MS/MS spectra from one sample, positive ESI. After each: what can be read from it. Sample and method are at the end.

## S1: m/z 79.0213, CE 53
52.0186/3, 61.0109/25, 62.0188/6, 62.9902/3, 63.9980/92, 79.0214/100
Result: C2H6OS, seen as [M+H]+; assigned to Dimethyl sulfoxide, C[S+](C)[O-]. The spectrum may be mixed. Observed at 15.8 min.
Annotated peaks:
61.0109: C2H5S+
79.0214: precursor
Possible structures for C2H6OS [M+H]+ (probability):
Dimethyl sulfoxide, C[S+](C)[O-] (90%)
something else (10%)

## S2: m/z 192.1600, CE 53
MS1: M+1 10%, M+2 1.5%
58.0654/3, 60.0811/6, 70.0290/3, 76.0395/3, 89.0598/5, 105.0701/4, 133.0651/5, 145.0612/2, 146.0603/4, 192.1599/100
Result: Tentative composition C9H22NO3+. Observed at 15.7 min.
Annotated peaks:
58.0654: C3H8N+
60.0811: C3H10N+
70.0290: C3H4NO+
76.0395: C2H6NO2+
89.0598: C4H9O2+
105.0701: C8H9+
192.1599: precursor
Possible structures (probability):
Triisopropanolamine, CC(O)CN(CC(C)O)CC(C)O as [M+H]+ (10%)
2-[2-(2-hydroxyethoxy)ethoxy]ethyl-trimethylazanium, C[N+](C)(C)CCOCCOCCO as [M]+ (5%)
something else (85%)

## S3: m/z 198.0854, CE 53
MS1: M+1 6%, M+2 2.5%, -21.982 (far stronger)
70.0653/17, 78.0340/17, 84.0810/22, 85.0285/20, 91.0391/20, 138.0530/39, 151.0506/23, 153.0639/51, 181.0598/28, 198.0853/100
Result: Losses from the precursor: NH3 to 181.0598, CH3NO to 153.0639. Small ions: 91.0391 C3H7O3+, 85.0285 C4H5O2+, 70.0653 C4H8N+. Often a marker: 70.0653 (proline immonium); isomers are possible. Observed at 15.8 min.

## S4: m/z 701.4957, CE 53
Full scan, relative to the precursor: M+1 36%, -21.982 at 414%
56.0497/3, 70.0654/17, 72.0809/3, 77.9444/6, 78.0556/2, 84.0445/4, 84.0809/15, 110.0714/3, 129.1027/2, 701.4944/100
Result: Small ions: 129.1027 C6H13N2O+, 110.0714 C5H8N3+, 84.0809 C5H10N+, 84.0445 C4H6NO+, 78.0556 C2H8NO2+, 72.0809 C4H10N+, 70.0654 C4H8N+, 56.0497 C3H6N+. Often a marker: 110.0714 (histidine immonium), 84.0809 (lysine or pipecolate immonium), 84.0445 (glutamate or glutamine fragment); isomers are possible. Observed at 15.7 min.

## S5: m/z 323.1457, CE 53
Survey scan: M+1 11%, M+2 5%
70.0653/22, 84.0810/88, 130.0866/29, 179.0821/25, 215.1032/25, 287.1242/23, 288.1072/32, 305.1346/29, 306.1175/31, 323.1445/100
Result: C12H23N2O8+; most likely C12H22N2O8 as [M+H]+. No structure assigned. Observed at 15.8 min.
Annotated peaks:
70.0653: C4H8N+
84.0810: C5H10N+
130.0866: C6H12NO2+
179.0821: C9H11N2O2+
215.1032: C9H15N2O4+
287.1242: C12H19N2O6+
305.1346: C12H21N2O7+
323.1445: precursor

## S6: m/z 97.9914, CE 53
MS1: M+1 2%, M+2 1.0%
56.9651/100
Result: Reads as inorganic or metal-containing ion. Observed at 15.8 min.

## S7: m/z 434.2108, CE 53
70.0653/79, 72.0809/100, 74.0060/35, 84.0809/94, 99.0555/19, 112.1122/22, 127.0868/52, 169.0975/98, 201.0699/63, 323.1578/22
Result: Small ions: 169.0975 C8H13N2O2+, 127.0868 C6H11N2O+, 112.1122 C7H14N+, 99.0555 C4H7N2O+, 84.0809 C5H10N+, 72.0809 C4H10N+, 70.0653 C4H8N+. Often a marker: 84.0809 (lysine or pipecolate immonium), 70.0653 (proline immonium); isomers are possible. Formula candidates: C22H32N3O4S+, score 0.09. The spectrum may be mixed. Observed at 15.8 min.

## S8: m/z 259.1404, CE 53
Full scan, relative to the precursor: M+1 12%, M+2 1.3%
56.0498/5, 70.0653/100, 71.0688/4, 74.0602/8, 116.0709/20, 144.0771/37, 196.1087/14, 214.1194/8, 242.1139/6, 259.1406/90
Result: [M+H]+ of C10H18N4O4; best candidate, uncertain: NC(CCCN=C1NC(=O)C(CCO)N1)C(=O)O. Likely class: Carboxylic acids and derivatives. Observed at 15.7 min.
Annotated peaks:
56.0498: C3H6N+
70.0653: C4H8N+
74.0602: C3H8NO+
116.0709: C5H10NO2+
144.0771: C5H10N3O2+
196.1087: C9H14N3O2+
214.1194: C9H16N3O3+
242.1139: C10H16N3O4+
259.1406: precursor
Possible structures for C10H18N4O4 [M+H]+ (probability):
NC(CCCN=C1NC(=O)C(CCO)N1)C(=O)O (52%)
CC1(CO)NC(=NCCCC(N)C(=O)O)NC1=O (11%)
something else (37%)

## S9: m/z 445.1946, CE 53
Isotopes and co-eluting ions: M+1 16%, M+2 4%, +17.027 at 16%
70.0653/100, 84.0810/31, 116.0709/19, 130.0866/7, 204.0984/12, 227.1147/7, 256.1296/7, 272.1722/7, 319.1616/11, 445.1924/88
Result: Small ions: 130.0866 C6H12NO2+, 116.0709 C5H10NO2+, 84.0810 C5H10N+, 70.0653 C4H8N+. Often a marker: 84.0810 (lysine or pipecolate immonium), 70.0653 (proline immonium); isomers are possible. Formula candidates: C18H29N4O9+, score 0.30. Observed at 15.8 min.

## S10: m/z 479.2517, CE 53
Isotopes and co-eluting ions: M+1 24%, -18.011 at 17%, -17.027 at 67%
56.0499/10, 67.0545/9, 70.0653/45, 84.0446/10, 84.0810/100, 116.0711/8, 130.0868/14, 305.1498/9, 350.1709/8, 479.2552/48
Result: Small ions: 130.0868 C6H12NO2+, 116.0711 C5H10NO2+, 84.0810 C5H10N+, 84.0446 C4H6NO+, 70.0653 C4H8N+, 67.0545 C5H7+, 56.0499 C3H6N+. Often a marker: 84.0810 (lysine or pipecolate immonium), 70.0653 (proline immonium); isomers are possible. Observed at 15.8 min.

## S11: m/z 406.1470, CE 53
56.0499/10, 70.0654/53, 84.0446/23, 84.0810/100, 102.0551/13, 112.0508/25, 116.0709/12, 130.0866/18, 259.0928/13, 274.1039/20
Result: Small ions: 130.0866 C6H12NO2+, 116.0709 C5H10NO2+, 112.0508 C4H6N3O+, 102.0551 C4H8NO2+, 84.0810 C5H10N+, 84.0446 C4H6NO+, 70.0654 C4H8N+, 56.0499 C3H6N+. Often a marker: 84.0810 (lysine or pipecolate immonium), 84.0446 (glutamate or glutamine fragment), 70.0654 (proline immonium); isomers are possible. Formula candidates: C15H24N3O10+, score 0.32. The spectrum may be mixed. Observed at 15.8 min.

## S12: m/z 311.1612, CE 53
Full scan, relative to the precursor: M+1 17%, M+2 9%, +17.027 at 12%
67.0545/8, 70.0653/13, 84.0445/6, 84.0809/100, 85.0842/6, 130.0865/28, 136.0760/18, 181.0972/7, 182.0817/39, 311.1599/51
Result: Tentative composition C15H23N2O5+. The call may need more than this one scan. Observed at 15.8 min.
Annotated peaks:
67.0545: C5H7+
70.0653: C4H8N+
84.0445: C4H6NO+
84.0809: C5H10N+
130.0865: C6H12NO2+
136.0760: C8H10NO+
181.0972: C9H13N2O2+
182.0817: C9H12NO3+
311.1599: precursor

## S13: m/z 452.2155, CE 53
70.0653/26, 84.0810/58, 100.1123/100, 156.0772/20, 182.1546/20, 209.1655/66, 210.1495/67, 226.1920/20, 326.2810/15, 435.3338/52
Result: Small ions: 156.0772 C6H10N3O2+, 100.1123 C6H14N+, 84.0810 C5H10N+, 70.0653 C4H8N+. Often a marker: 84.0810 (lysine or pipecolate immonium), 70.0653 (proline immonium); isomers are possible. The spectrum may be mixed. Observed at 15.8 min.

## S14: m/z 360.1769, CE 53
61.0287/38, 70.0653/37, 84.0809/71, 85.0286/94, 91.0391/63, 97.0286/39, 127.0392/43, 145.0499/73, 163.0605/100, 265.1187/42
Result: Tentative composition C15H26N3O7+. Another ion of the same compound would help confirm this. The spectrum may be mixed. Observed at 15.8 min.
Annotated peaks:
61.0287: C2H5O2+
70.0653: C4H8N+
84.0809: C5H10N+
85.0286: C4H5O2+
91.0391: C3H7O3+
97.0286: C5H5O2+
127.0392: C6H7O3+
145.0499: C6H9O4+
163.0605: C6H11O5+
265.1187: C13H17N2O4+

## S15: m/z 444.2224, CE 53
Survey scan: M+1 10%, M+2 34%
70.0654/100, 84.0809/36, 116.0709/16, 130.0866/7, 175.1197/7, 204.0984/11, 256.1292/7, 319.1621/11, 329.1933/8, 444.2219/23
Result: Small ions: 130.0866 C6H12NO2+, 116.0709 C5H10NO2+, 84.0809 C5H10N+, 70.0654 C4H8N+. Often a marker: 84.0809 (lysine or pipecolate immonium), 70.0654 (proline immonium); isomers are possible. Observed at 15.8 min.

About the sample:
Organism listed for the study: Mus musculus
Instrument: Thermo Q Exactive Orbitrap
Sample metadata: chromatography: HILIC; Merck SeQuant ZIC-pHILIC (150 x 2.1mm,5um); material: Feces
Study: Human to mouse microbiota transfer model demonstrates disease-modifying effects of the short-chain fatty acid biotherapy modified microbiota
